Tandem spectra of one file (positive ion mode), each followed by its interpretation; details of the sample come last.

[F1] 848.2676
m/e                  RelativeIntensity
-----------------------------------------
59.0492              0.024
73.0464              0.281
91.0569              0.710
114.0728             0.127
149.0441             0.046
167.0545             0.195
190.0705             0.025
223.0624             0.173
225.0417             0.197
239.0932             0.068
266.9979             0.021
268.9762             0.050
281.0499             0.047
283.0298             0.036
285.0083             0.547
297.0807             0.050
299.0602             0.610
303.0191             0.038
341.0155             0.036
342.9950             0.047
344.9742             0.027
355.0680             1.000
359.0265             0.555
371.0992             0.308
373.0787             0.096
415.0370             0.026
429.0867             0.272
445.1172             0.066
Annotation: Reads as siloxane background ion. Retention 788 s.

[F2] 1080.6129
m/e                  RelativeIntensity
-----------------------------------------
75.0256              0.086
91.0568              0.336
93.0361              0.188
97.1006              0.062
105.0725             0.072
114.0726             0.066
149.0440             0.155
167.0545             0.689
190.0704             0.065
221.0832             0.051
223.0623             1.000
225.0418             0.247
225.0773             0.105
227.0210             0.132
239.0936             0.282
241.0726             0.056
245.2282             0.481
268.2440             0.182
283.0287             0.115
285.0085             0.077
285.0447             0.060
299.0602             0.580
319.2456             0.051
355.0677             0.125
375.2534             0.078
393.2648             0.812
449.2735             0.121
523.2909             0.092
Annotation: Reads as siloxane background ion. Retention 800 s.

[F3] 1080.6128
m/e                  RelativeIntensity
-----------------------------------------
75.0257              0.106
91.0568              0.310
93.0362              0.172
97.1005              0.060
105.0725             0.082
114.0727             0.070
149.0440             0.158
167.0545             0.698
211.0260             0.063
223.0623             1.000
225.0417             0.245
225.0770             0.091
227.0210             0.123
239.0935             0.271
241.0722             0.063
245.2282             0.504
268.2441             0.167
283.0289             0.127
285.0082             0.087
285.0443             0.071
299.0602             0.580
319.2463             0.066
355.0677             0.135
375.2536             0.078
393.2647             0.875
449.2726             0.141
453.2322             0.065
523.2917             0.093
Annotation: Reads as siloxane background ion. Retention 847 s.

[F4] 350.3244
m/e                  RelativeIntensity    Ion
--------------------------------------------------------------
57.0699              0.131                C4H9+
67.0540              0.083                C5H7+
69.0697              0.046                C5H9+
71.0852              0.144                C5H11+
79.0537              0.038
81.0695              0.116                C6H9+
83.0851              0.050                C6H11+
85.1007              0.080                C6H13+
89.0592              0.819
93.0694              0.065                C7H9+
95.0851              0.128                C7H11+
107.0698             0.054                C4H11O3+
107.0849             0.061                C8H11+
109.1006             0.084                C8H13+
119.0852             0.039
121.1006             0.091                C9H13+
123.1162             0.034
129.9869             0.132
133.0853             0.130
133.1003             0.042                C10H13+
135.1159             0.073                C10H15+
145.9608             0.065
147.1159             0.031
149.1317             0.031
151.0957             1.000                C6H15O4+
235.2038             0.054
315.2666             0.055
333.2747             0.260
Annotation: Tentatively 2-[2-(2-tridecoxyethoxy)ethoxy]ethanol, CCCCCCCCCCCCCOCCOCCOCCO or a related isomer (C19H40O4, [M+NH4]+). Likely class: Organooxygen compounds. Retention 753 s.
Structure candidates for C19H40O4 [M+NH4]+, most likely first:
  2-[2-(2-tridecoxyethoxy)ethoxy]ethanol, CCCCCCCCCCCCCOCCOCCOCCO, p=0.32
  something else, p=0.68

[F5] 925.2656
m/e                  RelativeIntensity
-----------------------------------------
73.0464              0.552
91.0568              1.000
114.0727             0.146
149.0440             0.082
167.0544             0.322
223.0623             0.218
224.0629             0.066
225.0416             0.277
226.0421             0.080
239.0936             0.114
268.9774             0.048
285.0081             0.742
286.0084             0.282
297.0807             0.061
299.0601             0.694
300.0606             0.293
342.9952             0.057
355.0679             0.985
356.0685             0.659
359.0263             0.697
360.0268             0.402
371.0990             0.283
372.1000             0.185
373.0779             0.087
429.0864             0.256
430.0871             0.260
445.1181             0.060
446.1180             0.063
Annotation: Reads as siloxane background ion. Retention 831 s.

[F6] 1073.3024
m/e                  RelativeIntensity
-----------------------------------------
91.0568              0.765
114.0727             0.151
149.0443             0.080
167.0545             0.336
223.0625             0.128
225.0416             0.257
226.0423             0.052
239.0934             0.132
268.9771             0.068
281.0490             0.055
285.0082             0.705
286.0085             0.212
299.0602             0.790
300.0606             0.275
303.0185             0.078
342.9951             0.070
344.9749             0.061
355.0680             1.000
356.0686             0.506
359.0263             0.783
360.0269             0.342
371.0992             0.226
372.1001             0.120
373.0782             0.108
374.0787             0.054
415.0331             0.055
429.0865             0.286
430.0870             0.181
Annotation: Reads as siloxane background ion. Retention 825 s.

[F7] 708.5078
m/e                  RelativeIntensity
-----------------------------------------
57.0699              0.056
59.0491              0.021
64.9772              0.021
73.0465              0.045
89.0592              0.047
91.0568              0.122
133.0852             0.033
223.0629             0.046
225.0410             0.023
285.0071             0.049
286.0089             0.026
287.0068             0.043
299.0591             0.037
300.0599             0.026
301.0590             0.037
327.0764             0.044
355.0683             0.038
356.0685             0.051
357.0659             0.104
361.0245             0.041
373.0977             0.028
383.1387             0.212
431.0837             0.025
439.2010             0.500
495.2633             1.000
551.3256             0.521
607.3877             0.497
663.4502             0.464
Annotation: Precursor loses C2H7N to 663.4502. Low-mass fragments fit 57.0699 C4H9+. Formula: undetermined. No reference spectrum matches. Retention 858 s.

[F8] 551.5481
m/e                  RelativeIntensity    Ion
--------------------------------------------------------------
57.0699              0.029
61.0765              0.018
64.9773              0.032
71.0853              0.019
81.0701              0.012
89.0592              0.025
95.0855              0.011
133.0858             0.011
267.2780             0.089                C17H35N2+
268.2620             0.278                C17H34NO+
281.2935             0.293                C18H37N2+
282.2776             1.000                C18H36NO+
285.2884             0.083                C17H37N2O+
295.2754             0.014
295.3091             0.286                C19H39N2+
296.2932             0.959                C19H38NO+
299.3041             0.262                C18H39N2O+
309.3243             0.074                C20H41N2+
310.3087             0.284                C20H40NO+
313.2835             0.011
313.3194             0.243                C19H41N2O+
327.0763             0.052
327.3353             0.072                C20H43N2O+
383.1381             0.057
439.2011             0.066
495.2629             0.093
533.5388             0.019
551.5434             0.289                C35H71N2O2+ (precursor)
Annotation: Tentatively N-[2-(hexadecanoylamino)ethyl]heptadecanamide, CCCCCCCCCCCCCCCCC(=O)NCCNC(=O)CCCCCCCCCCCCCCC or a related isomer (C35H70N2O2, [M+H]+). Likely class: Fatty Acyls. Retention 825 s.
Structure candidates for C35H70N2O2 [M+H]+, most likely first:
  N-[2-(hexadecanoylamino)ethyl]heptadecanamide, CCCCCCCCCCCCCCCCC(=O)NCCNC(=O)CCCCCCCCCCCCCCC, p=0.57
  N-[3-(hexadecanoylamino)propyl]hexadecanamide, CCCCCCCCCCCCCCCC(=O)NCCCNC(=O)CCCCCCCCCCCCCCC, p=0.08
  something else, p=0.35

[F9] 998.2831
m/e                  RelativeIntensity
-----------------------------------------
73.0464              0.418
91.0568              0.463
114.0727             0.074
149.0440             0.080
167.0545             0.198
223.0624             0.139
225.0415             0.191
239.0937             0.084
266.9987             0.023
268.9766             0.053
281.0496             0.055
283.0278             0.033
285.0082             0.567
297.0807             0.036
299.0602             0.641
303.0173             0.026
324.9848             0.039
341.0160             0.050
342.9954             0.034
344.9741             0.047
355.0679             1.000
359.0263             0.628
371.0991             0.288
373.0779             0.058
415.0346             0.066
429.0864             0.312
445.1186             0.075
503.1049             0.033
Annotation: Reads as siloxane background ion. Retention 732 s.

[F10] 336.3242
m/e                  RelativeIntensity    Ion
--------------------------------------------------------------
55.0543              0.229                C4H7+
57.0699              0.296                C4H9+
67.0540              0.432                C5H7+
69.0696              0.719                C5H9+
71.0852              0.218                C5H11+
81.0695              0.909                C6H9+
83.0851              0.675                C6H11+
89.0592              0.502
93.0695              0.191                C7H9+
95.0850              1.000                C7H11+
97.0643              0.180                C6H9O+
97.1007              0.525                C7H13+
100.0752             0.182                C5H10NO+
107.0851             0.192                C8H11+
109.1006             0.724                C8H13+
111.1163             0.210                C8H15+
114.0906             0.155                C6H12NO+
121.1005             0.305                C9H13+
123.1162             0.400                C9H15+
133.1005             0.241                C10H13+
135.1161             0.281                C10H15+
137.1320             0.207                C10H17+
147.1161             0.190                C11H15+
149.1318             0.189                C11H17+
151.0957             0.538
301.2875             0.510                C22H37+ (H2O + NH3 lost)
319.2979             0.981                C22H39O+ (NH3 lost)
336.3248             0.606                C22H42NO+ (precursor)
Annotation: Tentatively the lipid FA 22:2 amide (C22H41NO, [M+H]+). Retention 868 s.

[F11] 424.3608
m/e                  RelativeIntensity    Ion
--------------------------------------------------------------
57.0699              0.063                C4H9+
64.9772              0.020
71.0852              0.055                C5H11+
81.0694              0.016
85.1007              0.043                C6H13+
89.0592              1.000
95.0849              0.017
96.9918              0.038
107.0695             0.031
130.0858             0.034
133.0852             0.701
151.0956             0.055                C6H15O4+
177.1111             0.115
195.1213             0.075                C8H19O5+
239.1475             0.814                C10H23O6+
288.1530             0.153
357.1457             0.021
365.1923             0.029
388.2819             0.023
407.3356             0.057                C22H47O6+ (NH3 lost)
424.3661             0.023                C22H50NO6+ (precursor)
Annotation: [M+NH4]+ of C22H46O6; probably Laureth-5, CCCCCCCCCCCCOCCOCCOCCOCCOCCO or a near isomer. Likely class: Organooxygen compounds. Retention 764 s.
Structure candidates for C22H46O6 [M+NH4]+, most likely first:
  Laureth-5, CCCCCCCCCCCCOCCOCCOCCOCCOCCO, p=0.48
  CCCCCCCCCCC(C)OCCOCCOCCOCCOCCO, p=0.17
  CCCCCCCCCC(CC)OCCOCCOCCOCCOCCO, p=0.09
  CCCCCCCC(CCCC)OCCOCCOCCOCCOCCO, p=0.04
  something else, p=0.22

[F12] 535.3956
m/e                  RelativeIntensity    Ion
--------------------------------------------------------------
57.0699              0.046                C4H9+
69.0694              0.013                C5H9+
71.0851              0.051                C5H11+
71.9259              0.043
73.0280              0.012                C3H5O2+
73.0643              0.015                C4H9O+
80.0539              0.017
81.0694              0.015                C6H9+
83.0849              0.016                C6H11+
85.1008              0.032                C6H13+
87.0436              0.019                C4H7O2+
89.0592              0.208
95.0848              0.017                C7H11+
97.1005              0.015                C7H13+
102.0666             0.010
109.1003             0.011                C8H13+
117.0902             0.013                C6H13O2+
124.0794             0.011
133.0853             0.118
177.1113             0.047
221.1364             0.015
226.1788             0.072
243.2048             0.014
279.2769             0.014
280.2623             0.056
297.2876             0.009
299.0605             0.023
535.3925             1.000                C30H56NaO6+ (precursor)
Annotation: Ion C30H56NaO6+, likely [M+Na]+ of C30H56O6; structure open. This ion alone may not settle the call. Retention 744 s.

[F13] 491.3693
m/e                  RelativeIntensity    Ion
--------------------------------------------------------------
57.0699              0.064                C4H9+
67.0540              0.017                C5H7+
69.0695              0.032                C5H9+
71.0852              0.073                C5H11+
73.0644              0.019                C4H9O+
80.0539              0.018
81.0693              0.035                C6H9+
83.0850              0.036                C6H11+
85.1006              0.040                C6H13+
87.0436              0.025                C4H7O2+
89.0592              0.233
95.0849              0.047                C7H11+
97.1007              0.027                C7H13+
107.0849             0.020                C8H11+
109.1005             0.035                C8H13+
121.1007             0.030                C9H13+
123.1163             0.029                C9H15+
133.0853             0.127
135.1160             0.020                C10H15+
177.1111             0.066
182.1532             0.087
199.1241             0.019
199.1794             0.036
210.1841             0.139
221.1365             0.026
227.2100             0.026
474.4286             0.018
491.3683             1.000                C28H52NaO5+ (precursor)
Annotation: Ion C28H52NaO5+, likely [M+Na]+ of C28H52O5; structure open. This ion alone may not settle the call. Retention 722 s.

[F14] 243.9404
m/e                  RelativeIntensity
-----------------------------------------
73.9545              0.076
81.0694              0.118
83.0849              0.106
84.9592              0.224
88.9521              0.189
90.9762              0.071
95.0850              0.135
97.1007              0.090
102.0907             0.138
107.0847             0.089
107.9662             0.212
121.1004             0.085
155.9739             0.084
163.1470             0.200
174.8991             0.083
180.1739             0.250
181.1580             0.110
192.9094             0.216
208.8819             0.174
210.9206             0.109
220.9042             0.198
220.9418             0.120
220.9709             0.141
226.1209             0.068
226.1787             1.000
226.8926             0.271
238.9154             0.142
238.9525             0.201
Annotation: Formula: undetermined. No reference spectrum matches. Retention 869 s.

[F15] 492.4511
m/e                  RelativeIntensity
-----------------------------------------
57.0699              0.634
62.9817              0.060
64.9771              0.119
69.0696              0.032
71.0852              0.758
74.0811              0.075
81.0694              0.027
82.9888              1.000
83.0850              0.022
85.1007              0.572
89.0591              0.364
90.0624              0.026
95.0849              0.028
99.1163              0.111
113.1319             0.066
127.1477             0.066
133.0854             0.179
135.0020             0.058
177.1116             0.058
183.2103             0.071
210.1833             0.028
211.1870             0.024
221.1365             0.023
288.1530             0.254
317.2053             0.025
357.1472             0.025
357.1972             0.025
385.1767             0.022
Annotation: Low-mass fragments fit 133.0854 C6H13O3+, 127.1477 C9H19+, 113.1319 C8H17+, 99.1163 C7H15+, 89.0591 C4H9O2+, 85.1007 C6H13+, 71.0852 C5H11+, 57.0699 C4H9+. Possible markers: 133.0854 (polyethylene glycol unit), 89.0591 (polyethylene glycol unit). Formula: undetermined. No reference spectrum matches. Retention 812 s.

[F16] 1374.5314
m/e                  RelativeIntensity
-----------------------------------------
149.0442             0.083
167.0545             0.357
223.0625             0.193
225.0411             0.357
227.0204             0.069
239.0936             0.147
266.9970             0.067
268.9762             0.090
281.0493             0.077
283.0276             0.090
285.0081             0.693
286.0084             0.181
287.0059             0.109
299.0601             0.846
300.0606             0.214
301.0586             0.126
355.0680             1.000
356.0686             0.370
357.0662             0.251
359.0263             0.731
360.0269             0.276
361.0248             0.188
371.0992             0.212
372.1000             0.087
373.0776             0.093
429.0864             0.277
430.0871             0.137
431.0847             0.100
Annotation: Reads as siloxane background ion. Retention 801 s.

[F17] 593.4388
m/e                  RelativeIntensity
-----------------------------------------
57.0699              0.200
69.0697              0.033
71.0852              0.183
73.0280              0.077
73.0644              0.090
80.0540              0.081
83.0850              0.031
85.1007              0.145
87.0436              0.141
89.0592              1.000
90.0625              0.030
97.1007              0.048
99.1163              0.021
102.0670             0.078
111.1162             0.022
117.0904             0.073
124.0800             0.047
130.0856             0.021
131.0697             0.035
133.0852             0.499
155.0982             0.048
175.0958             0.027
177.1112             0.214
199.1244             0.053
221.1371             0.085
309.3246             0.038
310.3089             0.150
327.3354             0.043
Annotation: Low-mass fragments fit 133.0852 C6H13O3+, 117.0904 C6H13O2+, 89.0592 C4H9O2+, 87.0436 C4H7O2+, 85.1007 C6H13+, 73.0644 C4H9O+, 73.0280 C3H5O2+, 71.0852 C5H11+, 57.0699 C4H9+. Possible markers: 133.0852 (polyethylene glycol unit), 89.0592 (polyethylene glycol unit). Formula: undetermined. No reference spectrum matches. Retention 725 s.

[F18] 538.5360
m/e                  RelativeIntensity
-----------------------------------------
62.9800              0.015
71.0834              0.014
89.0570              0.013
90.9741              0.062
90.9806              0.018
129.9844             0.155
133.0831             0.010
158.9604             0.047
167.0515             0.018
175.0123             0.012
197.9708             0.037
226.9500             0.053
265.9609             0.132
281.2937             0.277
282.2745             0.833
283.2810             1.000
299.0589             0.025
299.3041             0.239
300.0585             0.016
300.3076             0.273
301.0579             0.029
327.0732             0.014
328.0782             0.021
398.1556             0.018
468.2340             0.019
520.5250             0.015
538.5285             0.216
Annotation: Composition C34H69N2O2+; not identified further. What was isolated is the M+1 isotope of that ion. Retention 860 s.

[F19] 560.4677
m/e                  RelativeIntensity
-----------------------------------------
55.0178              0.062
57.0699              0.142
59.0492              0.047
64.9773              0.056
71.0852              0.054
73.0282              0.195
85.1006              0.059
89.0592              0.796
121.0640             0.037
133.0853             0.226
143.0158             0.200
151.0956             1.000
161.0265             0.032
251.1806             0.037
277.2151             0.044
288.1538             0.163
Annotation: Low-mass fragments fit 151.0956 C6H15O4+, 133.0853 C6H13O3+, 89.0592 C4H9O2+, 85.1006 C6H13+, 73.0282 C3H5O2+, 71.0852 C5H11+, 57.0699 C4H9+, 55.0178 C3H3O+. Possible markers: 133.0853 (polyethylene glycol unit), 89.0592 (polyethylene glycol unit). Formula: undetermined. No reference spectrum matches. Retention 833 s.

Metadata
Listed for the study as a whole: environmental samples, Synechococcus
Instrument: Q Exactive Plus
Preparation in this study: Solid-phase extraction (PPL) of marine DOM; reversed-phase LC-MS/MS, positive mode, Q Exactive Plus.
Material: marine dissolved organic matter mixed with algal extract
Method: positive mode MS2, Q Exactive Plus
Data set: DOM Inter-Laboratory-LCMS-2021-Lab030
